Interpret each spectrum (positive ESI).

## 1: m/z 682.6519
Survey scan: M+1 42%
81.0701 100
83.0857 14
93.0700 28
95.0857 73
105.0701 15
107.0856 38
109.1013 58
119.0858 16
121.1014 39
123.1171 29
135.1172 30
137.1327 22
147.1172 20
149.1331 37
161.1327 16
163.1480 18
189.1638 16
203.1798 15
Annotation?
Ion C46H84NO2+, likely [M+NH4]+ of C46H80O2; structure open. Elutes at 9.8 min. CE 30.
Fragment ions: m/z 81.0701 C6H9+; m/z 83.0857 C6H11+; m/z 93.0700 C7H9+; m/z 95.0857 C7H11+; m/z 105.0701 C8H9+; m/z 107.0856 C8H11+; m/z 109.1013 C8H13+; m/z 119.0858 C9H11+; m/z 121.1014 C9H13+; m/z 123.1171 C9H15+; m/z 135.1172 C10H15+; m/z 137.1327 C10H17+; m/z 147.1172 C11H15+; m/z 149.1331 C11H17+; m/z 161.1327 C12H17+; m/z 163.1480 C12H19+; m/z 189.1638 C14H21+; m/z 203.1798 C15H23+

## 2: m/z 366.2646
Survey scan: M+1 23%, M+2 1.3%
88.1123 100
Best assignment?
Tentative composition C21H36NO4+. Elutes at 9.8 min. CE 30.
Fragment ions: m/z 88.1123 C5H14N+

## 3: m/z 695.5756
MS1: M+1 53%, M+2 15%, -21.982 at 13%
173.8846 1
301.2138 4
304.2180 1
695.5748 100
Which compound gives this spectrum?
A weak lead: CE 20:4, C47H76O2, [M+Na]+. Another ion of the same compound would help confirm this. Elutes at 9.8 min. CE 30.
Fragment ions: m/z 301.2138 C18H30NaO2+; m/z 304.2180 C23H28+•; m/z 695.5748 C47H76NaO2+ (precursor)

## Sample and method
Species: Arabidopsis thaliana
Instrument: Thermo Q Exactive HF hybrid Orbitrap
Sample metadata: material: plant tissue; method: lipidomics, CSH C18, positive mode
Dataset: Arabidopsis Nit1 knockout metabolomics
